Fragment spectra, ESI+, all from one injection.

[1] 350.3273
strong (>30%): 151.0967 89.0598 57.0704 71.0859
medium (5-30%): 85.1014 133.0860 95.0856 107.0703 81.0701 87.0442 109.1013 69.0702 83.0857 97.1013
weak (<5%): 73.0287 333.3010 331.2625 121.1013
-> Main product ions: 151.0967 C6H15O4+, 107.0703 C4H11O3+, 95.0856 C7H11+, 85.1014 C6H13+, 71.0859 C5H11+, 57.0704 C4H9+. [M+NH4]+ of C19H40O4; a weak lead is 2-[2-(2-tridecoxyethoxy)ethoxy]ethanol, CCCCCCCCCCCCCOCCOCCOCCO or something close to it. Class: Organooxygen compounds. RT = 5.6 min.
Structure candidates for C19H40O4 [M+NH4]+, most likely first: 2-[2-(2-tridecoxyethoxy)ethoxy]ethanol, CCCCCCCCCCCCCOCCOCCOCCO, p=0.56; 2-[2-[2-(11-methyldodecoxy)ethoxy]ethoxy]ethanol, CC(C)CCCCCCCCCCOCCOCCOCCO, p=0.07; other, p=0.37

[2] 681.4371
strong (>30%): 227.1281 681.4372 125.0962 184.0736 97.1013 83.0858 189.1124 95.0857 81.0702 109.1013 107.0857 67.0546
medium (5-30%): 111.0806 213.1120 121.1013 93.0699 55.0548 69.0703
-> Formula candidates: C41H61O8+ 0.56. The first would be C41H60O8 as [M+H]+. Assuming C41H61O8+: fragment formulas: 227.1281 C12H19O4+, 189.1124 C9H17O4+, 97.1013 C7H13+, 95.0857 C7H11+, 83.0858 C6H11+, 81.0702 C6H9+. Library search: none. RT = 5.5 min

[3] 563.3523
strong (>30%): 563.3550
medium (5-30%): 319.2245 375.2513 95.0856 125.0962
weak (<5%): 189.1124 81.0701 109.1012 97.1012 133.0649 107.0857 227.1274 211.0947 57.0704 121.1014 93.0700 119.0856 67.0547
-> Ion formula probably C30H52NaO8+. RT = 5.4 min

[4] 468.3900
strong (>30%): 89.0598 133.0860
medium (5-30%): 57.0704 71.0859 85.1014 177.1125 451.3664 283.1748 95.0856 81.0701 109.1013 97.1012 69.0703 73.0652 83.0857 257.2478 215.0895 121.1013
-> Fragments: 283.1748 C12H27O7+, 85.1014 C6H13+, 71.0859 C5H11+, 57.0704 C4H9+. [M+NH4]+ of C24H50O7; a weak lead is Hexaethylene glycol monododecyl ether, CCCCCCCCCCCCOCCOCCOCCOCCOCCOCCO or something close to it. Class: Organooxygen compounds. RT = 5.5 min.
Structure candidates for C24H50O7 [M+NH4]+, most likely first: Hexaethylene glycol monododecyl ether, CCCCCCCCCCCCOCCOCCOCCOCCOCCOCCO, p=0.55; other, p=0.45

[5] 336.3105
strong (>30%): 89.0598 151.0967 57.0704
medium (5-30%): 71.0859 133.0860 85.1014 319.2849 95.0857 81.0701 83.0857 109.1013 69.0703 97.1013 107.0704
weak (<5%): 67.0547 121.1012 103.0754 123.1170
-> Losses from the precursor: NH3 to 319.2849. Peaks explained: 319.2849 C18H39O4+, 151.0967 C6H15O4+, 95.0857 C7H11+, 85.1014 C6H13+, 71.0859 C5H11+, 57.0704 C4H9+. Likely Triethylene Glycol Monododecyl Ether, CCCCCCCCCCCCOCCOCCOCCO or a close isomer (C18H38O4, [M+NH4]+). RT = 5.5 min.
Structure candidates for C18H38O4 [M+NH4]+, most likely first: Triethylene Glycol Monododecyl Ether, CCCCCCCCCCCCOCCOCCOCCO, p=0.78; 2-[2-[2-(10-methylundecoxy)ethoxy]ethoxy]ethanol, CC(C)CCCCCCCCCOCCOCCOCCO, p=0.03; other, p=0.19

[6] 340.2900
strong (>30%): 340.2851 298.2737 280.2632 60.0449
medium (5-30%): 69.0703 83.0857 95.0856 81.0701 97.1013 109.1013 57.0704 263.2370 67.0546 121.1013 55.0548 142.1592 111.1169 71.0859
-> By mass alone: 83.0857 C6H11+, 69.0703 C5H9+, 60.0449 C2H6NO+. No confident formula. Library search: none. RT = 5.5 min

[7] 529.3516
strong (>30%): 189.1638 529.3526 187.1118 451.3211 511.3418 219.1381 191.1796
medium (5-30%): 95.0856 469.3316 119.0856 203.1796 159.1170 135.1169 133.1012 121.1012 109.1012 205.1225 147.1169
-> Losses from the precursor: H2O to 511.3418, C2H4O2 to 469.3316. Ion C30H50NaO6+, likely [M+Na]+ of C30H50O6; structure open. This scan alone may not settle the call. RT = 5.6 min

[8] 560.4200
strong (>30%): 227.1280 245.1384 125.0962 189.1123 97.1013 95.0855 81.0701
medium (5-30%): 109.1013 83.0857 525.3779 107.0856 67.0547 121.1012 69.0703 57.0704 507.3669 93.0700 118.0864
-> By mass alone: 97.1013 C7H13+, 95.0855 C7H11+, 81.0701 C6H9+. No confident formula. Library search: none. RT = 5.6 min

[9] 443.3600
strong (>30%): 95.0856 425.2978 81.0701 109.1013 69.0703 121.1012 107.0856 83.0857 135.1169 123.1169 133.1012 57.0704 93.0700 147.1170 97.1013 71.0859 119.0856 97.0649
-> By mass alone: 109.1013 C8H13+, 95.0856 C7H11+, 81.0701 C6H9+. No confident formula. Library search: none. RT = 5.5 min

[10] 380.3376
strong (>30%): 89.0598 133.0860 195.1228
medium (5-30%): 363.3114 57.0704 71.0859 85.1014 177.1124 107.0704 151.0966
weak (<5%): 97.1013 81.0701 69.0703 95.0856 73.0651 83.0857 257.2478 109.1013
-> Losses from the precursor: NH3 to 363.3114. Peaks explained: 363.3114 C20H43O5+, 195.1228 C8H19O5+, 57.0704 C4H9+. Likely 3,6,9,12-Tetraoxatetracosan-1-ol, CCCCCCCCCCCCOCCOCCOCCOCCO or a close isomer (C20H42O5, [M+NH4]+). Class: Organooxygen compounds. RT = 5.5 min.
Structure candidates for C20H42O5 [M+NH4]+, most likely first: 3,6,9,12-Tetraoxatetracosan-1-ol, CCCCCCCCCCCCOCCOCCOCCOCCO, p=0.80; 2-[2-[2-[2-(3-methylundecoxy)ethoxy]ethoxy]ethoxy]ethanol, CCCCCCCCC(C)CCOCCOCCOCCOCCO, p=0.06; other, p=0.14

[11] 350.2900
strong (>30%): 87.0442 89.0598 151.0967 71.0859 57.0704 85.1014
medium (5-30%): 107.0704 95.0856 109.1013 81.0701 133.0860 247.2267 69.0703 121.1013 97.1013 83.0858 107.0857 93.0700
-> Fragments: 151.0967 C6H15O4+, 87.0442 C4H7O2+. Ion C18H40NO5+, likely [M+NH4]+ of C18H36O5; structure open. RT = 5.5 min.
Structure candidates for C18H36O5 [M+NH4]+, most likely first: 4-[2-(2-decoxyethoxy)ethoxy]butanoic acid, CCCCCCCCCCOCCOCCOCCCC(=O)O, p=0.20; other, p=0.80

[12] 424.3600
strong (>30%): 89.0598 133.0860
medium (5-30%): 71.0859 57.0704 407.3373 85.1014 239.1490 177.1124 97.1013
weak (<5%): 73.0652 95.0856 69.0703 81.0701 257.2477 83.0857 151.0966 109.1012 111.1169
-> By mass alone: 89.0598 C4H9O2+, 71.0859 C5H11+, 57.0704 C4H9+. No confident formula. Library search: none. RT = 5.5 min

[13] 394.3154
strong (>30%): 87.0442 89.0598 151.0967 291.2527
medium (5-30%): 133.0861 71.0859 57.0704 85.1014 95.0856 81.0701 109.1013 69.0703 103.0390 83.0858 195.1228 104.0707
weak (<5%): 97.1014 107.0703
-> Ion formula probably C20H44NO6+. RT = 5.5 min.
Structure candidates for C20H40O6 [M+NH4]+, most likely first: methyl 3-[2-[2-(2-decoxyethoxy)ethoxy]ethoxy]propanoate, CCCCCCCCCCOCCOCCOCCOCCC(=O)OC, p=0.27; 4-[2-[2-(2-decoxyethoxy)ethoxy]ethoxy]butanoic acid, CCCCCCCCCCOCCOCCOCCOCCCC(=O)O, p=0.03; other, p=0.70

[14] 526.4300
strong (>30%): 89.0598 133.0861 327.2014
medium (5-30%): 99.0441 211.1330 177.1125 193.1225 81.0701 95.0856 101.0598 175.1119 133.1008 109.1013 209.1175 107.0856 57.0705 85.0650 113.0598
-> Ion C27H60NO8+, likely [M+NH4]+ of C27H56O8; structure open. This scan alone may not settle the call. RT = 5.6 min.
Structure candidates for C27H56O8 [M+NH4]+, most likely first: CCCCCCCCCCCCCOCCOCCOCCOCCOCCOCCOCCO, p=0.15; CCCCCCCCCCCC(C)OCCOCCOCCOCCOCCOCCOCCO (in silico), p=0.08; other, p=0.77

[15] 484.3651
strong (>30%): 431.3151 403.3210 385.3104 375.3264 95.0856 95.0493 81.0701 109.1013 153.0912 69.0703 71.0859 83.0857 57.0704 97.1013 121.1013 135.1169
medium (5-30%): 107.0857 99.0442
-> Ion formula probably C27H50NO6+. Another ion of the same compound would help confirm this. RT = 5.5 min

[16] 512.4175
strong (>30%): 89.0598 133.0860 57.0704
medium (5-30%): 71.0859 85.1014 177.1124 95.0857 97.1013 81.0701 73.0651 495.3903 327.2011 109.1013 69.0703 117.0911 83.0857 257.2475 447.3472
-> Fragment formulas: 89.0598 C4H9O2+, 71.0859 C5H11+, 57.0704 C4H9+. [M+NH4]+ of C26H54O8; a weak lead is Dodecylheptaglycol, CCCCCCCCCCCCOCCOCCOCCOCCOCCOCCOCCO or something close to it. RT = 5.5 min.
Structure candidates for C26H54O8 [M+NH4]+, most likely first: Dodecylheptaglycol, CCCCCCCCCCCCOCCOCCOCCOCCOCCOCCOCCO, p=0.52; other, p=0.48

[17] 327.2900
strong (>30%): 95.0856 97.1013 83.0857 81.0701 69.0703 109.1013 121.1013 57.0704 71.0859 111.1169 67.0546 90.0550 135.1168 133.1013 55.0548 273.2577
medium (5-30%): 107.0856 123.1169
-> Losses from the precursor: 3 H2O to 273.2577. Peaks explained: 97.1013 C7H13+, 95.0856 C7H11+, 83.0857 C6H11+. Ion C20H39O3+, likely [M+H]+ of C20H38O3; structure open. RT = 5.5 min.
Structure candidates for C20H38O3 [M+H]+, most likely first: ethyl 8-(3-octyloxiran-2-yl)octanoate, CCCCCCCCC1OC1CCCCCCCC(=O)OCC, p=0.15; other, p=0.85

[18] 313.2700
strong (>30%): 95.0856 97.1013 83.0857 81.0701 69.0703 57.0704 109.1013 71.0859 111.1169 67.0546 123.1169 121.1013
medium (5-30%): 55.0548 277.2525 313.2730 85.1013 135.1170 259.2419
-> By mass alone: 97.1013 C7H13+, 95.0856 C7H11+, 83.0857 C6H11+. No confident formula. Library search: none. RT = 5.5 min

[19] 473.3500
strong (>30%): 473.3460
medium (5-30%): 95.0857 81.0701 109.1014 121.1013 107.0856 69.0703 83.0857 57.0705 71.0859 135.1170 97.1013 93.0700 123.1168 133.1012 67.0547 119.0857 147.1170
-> By mass alone: 109.1014 C8H13+, 95.0857 C7H11+, 81.0701 C6H9+. No confident formula. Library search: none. RT = 5.5 min

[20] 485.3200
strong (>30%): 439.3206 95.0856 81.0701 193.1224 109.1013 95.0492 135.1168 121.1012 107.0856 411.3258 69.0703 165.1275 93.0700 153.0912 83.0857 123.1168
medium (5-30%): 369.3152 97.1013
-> By mass alone: 109.1013 C8H13+, 95.0856 C7H11+, 81.0701 C6H9+. No confident formula. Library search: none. RT = 5.5 min

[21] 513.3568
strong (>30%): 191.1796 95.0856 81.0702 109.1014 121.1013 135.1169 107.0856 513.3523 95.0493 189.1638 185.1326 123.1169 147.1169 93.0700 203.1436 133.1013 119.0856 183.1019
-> Ion formula probably C30H50NaO5+. Another ion of the same compound would help confirm this. RT = 5.6 min

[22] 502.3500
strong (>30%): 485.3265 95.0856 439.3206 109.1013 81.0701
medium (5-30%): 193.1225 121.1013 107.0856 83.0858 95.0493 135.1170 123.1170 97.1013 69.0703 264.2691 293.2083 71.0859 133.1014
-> Ion formula probably C30H48NO5+. Another ion of the same compound would help confirm this. RT = 5.5 min

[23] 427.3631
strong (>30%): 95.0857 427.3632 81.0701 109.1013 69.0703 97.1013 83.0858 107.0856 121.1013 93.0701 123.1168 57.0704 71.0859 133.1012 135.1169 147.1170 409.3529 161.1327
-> Losses from the precursor: H2O to 409.3529. Formula candidates: C23H47N4O3+ 0.68. The first would be C23H46N4O3 as [M+H]+. Assuming C23H47N4O3+: main product ions: 109.1013 C8H13+, 97.1013 C7H13+, 95.0857 C7H11+, 83.0858 C6H11+, 81.0701 C6H9+, 69.0703 C5H9+. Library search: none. RT = 5.5 min

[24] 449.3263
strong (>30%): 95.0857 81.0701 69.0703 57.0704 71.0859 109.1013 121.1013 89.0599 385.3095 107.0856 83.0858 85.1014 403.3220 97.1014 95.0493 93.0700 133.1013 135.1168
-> Losses from the precursor: CH2O2 to 403.3220, CH2O2 + H2O to 385.3095. Ion formula probably C27H45O5+. This scan alone may not settle the call. RT = 5.5 min

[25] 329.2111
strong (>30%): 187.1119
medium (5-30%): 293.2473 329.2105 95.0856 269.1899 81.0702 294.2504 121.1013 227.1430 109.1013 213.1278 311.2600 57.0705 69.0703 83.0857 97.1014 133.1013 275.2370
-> Losses from the precursor: C2H4O2 to 269.1899. Fragment formulas: 269.1899 C19H25O+, 187.1119 C13H15O+, 95.0856 C7H11+, 81.0702 C6H9+. [M+H]+ of C21H28O3; a weak lead is methyl 7-oxodehydroabietate, COC(=O)C1(C)CCCC2(C)c3ccc(C(C)C)cc3C(=O)CC12 or something close to it. Class: Prenol lipids. RT = 5.5 min.
Structure candidates for C21H28O3 [M+H]+, most likely first: methyl 7-oxodehydroabietate, COC(=O)C1(C)CCCC2(C)c3ccc(C(C)C)cc3C(=O)CC12, p=0.36; COC(=O)C1(C)CCCC2(C)c3cc(O)c(C(C)C)cc3C=CC12, p=0.06; C=C(C)c1cc(O)cc2c1CCC1C(C)(C(=O)OC)CCCC21C, p=0.05; other, p=0.53

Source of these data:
Source: Homo sapiens
Mass spectrometer: Q Exactive
Preparation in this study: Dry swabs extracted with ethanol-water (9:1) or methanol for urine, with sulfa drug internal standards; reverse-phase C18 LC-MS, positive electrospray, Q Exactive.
Run details: clinical group: healthy; extract: ethanol-water (9:1); material: vagina; method: C18 positive ESI, Q Exactive
Data set: Amerindians UrbanizationGradient
Tags: feces, urine, skin, urban
Repository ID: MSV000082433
